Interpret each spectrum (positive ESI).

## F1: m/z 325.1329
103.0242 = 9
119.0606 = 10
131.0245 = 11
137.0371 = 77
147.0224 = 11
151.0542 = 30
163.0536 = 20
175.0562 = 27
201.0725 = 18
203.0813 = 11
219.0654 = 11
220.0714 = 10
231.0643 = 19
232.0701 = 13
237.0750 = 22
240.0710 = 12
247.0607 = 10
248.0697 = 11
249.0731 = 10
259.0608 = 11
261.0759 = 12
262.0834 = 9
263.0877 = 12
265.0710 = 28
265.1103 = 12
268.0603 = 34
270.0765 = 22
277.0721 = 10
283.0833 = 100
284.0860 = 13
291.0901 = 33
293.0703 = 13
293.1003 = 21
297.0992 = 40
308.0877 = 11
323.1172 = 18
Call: Mass differences fit C2H4O2 to 265.1103. Small ions: 119.0606 C7H7N2+. Formula: undetermined. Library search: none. Eluted at 252 s.

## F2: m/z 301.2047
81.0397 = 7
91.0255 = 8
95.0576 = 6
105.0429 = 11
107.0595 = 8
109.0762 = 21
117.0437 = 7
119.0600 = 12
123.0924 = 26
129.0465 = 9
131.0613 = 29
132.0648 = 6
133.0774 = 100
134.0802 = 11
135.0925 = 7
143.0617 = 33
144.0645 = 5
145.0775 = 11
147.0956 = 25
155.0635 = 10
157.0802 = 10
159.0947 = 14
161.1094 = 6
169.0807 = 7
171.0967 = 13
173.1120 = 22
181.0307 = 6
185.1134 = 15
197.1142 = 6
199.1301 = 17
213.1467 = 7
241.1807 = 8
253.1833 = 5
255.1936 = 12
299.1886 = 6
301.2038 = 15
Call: Small ions: 123.0924 C7H11N2+, 109.0762 C6H9N2+. Formula: undetermined. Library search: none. Eluted at 253 s.

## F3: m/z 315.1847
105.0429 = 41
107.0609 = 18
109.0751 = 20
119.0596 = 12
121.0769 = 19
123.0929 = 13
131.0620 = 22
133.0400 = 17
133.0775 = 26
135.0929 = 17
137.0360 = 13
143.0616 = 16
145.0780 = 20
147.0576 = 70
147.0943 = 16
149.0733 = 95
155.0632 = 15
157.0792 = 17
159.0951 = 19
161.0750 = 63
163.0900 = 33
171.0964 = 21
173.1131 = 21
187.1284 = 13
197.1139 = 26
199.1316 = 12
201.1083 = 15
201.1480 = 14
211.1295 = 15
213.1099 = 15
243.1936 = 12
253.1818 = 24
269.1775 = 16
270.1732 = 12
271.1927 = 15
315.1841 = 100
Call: Mass differences fit CH2O2 to 269.1775. Small ions: 119.0596 C7H7N2+. Formula: undetermined. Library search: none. Eluted at 253 s.

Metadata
Species named by the depositors: Several mushrooms species
Mass spectrometer: impact HD
Setting: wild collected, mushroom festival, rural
Extract: methanol
Material: mushroom fruiting body tissue
Study: Mount Pisgah Mushrooms 2019 Samples
